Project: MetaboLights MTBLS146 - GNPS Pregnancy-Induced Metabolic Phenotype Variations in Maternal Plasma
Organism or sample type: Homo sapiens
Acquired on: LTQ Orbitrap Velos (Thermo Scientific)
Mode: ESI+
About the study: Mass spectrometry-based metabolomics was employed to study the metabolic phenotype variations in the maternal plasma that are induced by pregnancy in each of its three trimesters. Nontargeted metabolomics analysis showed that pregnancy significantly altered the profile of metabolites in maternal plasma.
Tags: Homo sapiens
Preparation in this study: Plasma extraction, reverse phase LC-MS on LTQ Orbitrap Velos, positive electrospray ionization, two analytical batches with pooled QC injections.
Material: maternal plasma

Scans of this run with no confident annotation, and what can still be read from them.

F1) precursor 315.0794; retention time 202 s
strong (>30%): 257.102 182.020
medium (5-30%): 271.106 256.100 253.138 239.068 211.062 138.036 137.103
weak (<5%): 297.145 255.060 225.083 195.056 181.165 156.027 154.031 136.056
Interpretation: The ion is C10H16N2NaO8+. A better scan would help confirm this. Much of the strong signal is not assigned to this ion.

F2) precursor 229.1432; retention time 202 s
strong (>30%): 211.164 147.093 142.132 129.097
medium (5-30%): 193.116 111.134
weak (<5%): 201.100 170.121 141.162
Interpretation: Best ion formula, uncertain: C12H21O4+. A better scan would help confirm this. Much of the strong signal is not assigned to this ion.

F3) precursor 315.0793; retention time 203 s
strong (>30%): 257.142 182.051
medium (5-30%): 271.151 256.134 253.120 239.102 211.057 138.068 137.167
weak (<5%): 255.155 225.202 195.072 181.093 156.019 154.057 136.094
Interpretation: The ion is C10H16N2NaO8+. A better scan would help confirm this. Much of the strong signal is not assigned to this ion.

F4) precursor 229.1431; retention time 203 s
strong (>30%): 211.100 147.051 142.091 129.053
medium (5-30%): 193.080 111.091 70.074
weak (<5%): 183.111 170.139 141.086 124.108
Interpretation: Best ion formula, uncertain: C12H21O4+. A better scan would help confirm this. Much of the strong signal is not assigned to this ion.

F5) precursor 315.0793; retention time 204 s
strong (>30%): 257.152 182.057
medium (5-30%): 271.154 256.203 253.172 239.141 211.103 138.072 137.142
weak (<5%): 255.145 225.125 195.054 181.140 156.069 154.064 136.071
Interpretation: Best ion formula, uncertain: C10H16N2NaO8+. A better scan would help confirm this. Much of the strong signal is not assigned to this ion.

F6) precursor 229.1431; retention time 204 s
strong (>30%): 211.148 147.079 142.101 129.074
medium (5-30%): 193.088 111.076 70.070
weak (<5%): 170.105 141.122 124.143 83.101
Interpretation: The ion is C12H21O4+. A better scan would help confirm this. Much of the strong signal is not assigned to this ion.

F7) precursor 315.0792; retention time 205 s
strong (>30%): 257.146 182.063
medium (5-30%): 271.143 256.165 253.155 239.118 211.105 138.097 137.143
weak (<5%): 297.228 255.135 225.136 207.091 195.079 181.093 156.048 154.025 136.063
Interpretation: Best ion formula, uncertain: C10H16N2NaO8+. A better scan would help confirm this. Much of the strong signal is not assigned to this ion.

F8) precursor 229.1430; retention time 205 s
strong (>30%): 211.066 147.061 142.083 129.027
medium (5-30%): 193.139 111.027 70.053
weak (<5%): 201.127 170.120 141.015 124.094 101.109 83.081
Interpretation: The ion is C12H21O4+. A better scan would help confirm this. Much of the strong signal is not assigned to this ion.

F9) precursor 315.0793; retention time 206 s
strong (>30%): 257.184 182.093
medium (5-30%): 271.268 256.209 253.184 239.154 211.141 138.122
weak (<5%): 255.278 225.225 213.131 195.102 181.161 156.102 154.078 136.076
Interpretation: Best ion formula, uncertain: C10H16N2NaO8+. A better scan would help confirm this. Much of the strong signal is not assigned to this ion.

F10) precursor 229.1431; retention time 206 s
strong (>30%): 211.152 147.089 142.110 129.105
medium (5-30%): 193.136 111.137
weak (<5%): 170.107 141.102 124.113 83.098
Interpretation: Best ion formula, uncertain: C12H21O4+. A better scan would help confirm this. Much of the strong signal is not assigned to this ion.

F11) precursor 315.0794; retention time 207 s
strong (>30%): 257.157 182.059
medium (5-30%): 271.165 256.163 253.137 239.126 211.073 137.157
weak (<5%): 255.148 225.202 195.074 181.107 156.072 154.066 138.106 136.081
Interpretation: Best ion formula, uncertain: C10H16N2NaO8+. A better scan would help confirm this. Much of the strong signal is not assigned to this ion.

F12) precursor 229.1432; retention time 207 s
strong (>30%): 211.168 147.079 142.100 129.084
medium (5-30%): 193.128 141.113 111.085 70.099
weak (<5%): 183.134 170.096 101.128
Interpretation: Best ion formula, uncertain: C12H21O4+. A better scan would help confirm this. Much of the strong signal is not assigned to this ion.

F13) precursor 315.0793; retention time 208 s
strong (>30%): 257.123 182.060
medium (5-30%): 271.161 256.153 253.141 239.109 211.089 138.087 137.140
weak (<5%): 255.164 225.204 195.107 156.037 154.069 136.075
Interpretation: Best ion formula, uncertain: C10H16N2NaO8+. A better scan would help confirm this. Much of the strong signal is not assigned to this ion.

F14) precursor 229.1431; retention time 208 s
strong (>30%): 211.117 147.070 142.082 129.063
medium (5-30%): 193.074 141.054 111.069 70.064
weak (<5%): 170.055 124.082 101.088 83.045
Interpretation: Best ion formula, uncertain: C12H21O4+. A better scan would help confirm this. Much of the strong signal is not assigned to this ion.

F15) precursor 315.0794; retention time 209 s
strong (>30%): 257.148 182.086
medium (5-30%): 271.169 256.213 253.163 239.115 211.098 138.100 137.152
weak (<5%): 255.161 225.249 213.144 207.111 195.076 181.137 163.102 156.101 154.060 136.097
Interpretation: The ion is C10H16N2NaO8+. A better scan would help confirm this. Much of the strong signal is not assigned to this ion.

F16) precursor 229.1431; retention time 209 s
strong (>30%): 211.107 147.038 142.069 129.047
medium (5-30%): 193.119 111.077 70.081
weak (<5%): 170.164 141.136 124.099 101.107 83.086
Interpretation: Best ion formula, uncertain: C12H21O4+. A better scan would help confirm this. Much of the strong signal is not assigned to this ion.

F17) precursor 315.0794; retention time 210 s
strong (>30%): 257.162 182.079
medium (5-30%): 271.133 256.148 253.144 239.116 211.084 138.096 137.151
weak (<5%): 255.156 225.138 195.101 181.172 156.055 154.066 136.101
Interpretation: The ion is C10H16N2NaO8+. A better scan would help confirm this. Much of the strong signal is not assigned to this ion.

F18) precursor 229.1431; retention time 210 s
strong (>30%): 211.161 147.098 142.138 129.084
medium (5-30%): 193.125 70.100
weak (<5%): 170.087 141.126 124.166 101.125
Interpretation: Best ion formula, uncertain: C12H21O4+. A better scan would help confirm this. Much of the strong signal is not assigned to this ion.

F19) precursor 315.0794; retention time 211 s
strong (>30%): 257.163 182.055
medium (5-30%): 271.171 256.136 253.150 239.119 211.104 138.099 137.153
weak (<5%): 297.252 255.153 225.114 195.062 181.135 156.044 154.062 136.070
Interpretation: Best ion formula, uncertain: C10H16N2NaO8+. A better scan would help confirm this. Much of the strong signal is not assigned to this ion.

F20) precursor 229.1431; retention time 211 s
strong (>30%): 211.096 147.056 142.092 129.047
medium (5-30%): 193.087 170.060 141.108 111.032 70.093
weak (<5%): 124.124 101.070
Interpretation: The ion is C12H21O4+. A better scan would help confirm this. Much of the strong signal is not assigned to this ion.

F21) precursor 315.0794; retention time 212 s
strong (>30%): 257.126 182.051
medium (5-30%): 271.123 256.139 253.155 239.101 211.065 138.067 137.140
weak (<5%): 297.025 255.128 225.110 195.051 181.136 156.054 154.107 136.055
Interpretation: Best ion formula, uncertain: C10H16N2NaO8+. A better scan would help confirm this. Much of the strong signal is not assigned to this ion.

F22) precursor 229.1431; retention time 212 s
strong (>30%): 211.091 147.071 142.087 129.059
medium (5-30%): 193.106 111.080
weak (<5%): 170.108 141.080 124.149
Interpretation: Best ion formula, uncertain: C12H21O4+. A better scan would help confirm this. Much of the strong signal is not assigned to this ion.
